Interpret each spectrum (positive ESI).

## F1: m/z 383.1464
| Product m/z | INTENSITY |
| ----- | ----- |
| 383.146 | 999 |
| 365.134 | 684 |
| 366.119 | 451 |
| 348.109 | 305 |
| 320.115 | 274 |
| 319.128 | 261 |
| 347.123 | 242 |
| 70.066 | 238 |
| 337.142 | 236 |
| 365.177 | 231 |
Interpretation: Probably not a sample metabolite as such: calcium adduct ion, CaC17H29NO4S+. Estimated probability 0.58. RT 3.3 min.

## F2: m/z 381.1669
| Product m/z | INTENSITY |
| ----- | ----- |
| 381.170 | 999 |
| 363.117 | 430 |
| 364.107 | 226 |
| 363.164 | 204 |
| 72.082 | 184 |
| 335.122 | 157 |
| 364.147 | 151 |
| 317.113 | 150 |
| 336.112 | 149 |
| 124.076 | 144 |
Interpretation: By mass alone: 72.082 C4H10N+. RT 3.3 min.

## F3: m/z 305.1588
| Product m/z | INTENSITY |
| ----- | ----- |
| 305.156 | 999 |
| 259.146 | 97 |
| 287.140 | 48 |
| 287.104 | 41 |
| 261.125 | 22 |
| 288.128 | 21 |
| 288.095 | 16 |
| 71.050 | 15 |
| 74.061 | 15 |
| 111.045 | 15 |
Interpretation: By mass alone: 111.045 C6H7O2+, 74.061 C3H8NO+, 71.050 C4H7O+. RT 3.3 min.

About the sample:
Listed for the study as a whole: Synechococcus, environmental samples
MS platform: Q Exactive
Method: Pos mode, MS2
Data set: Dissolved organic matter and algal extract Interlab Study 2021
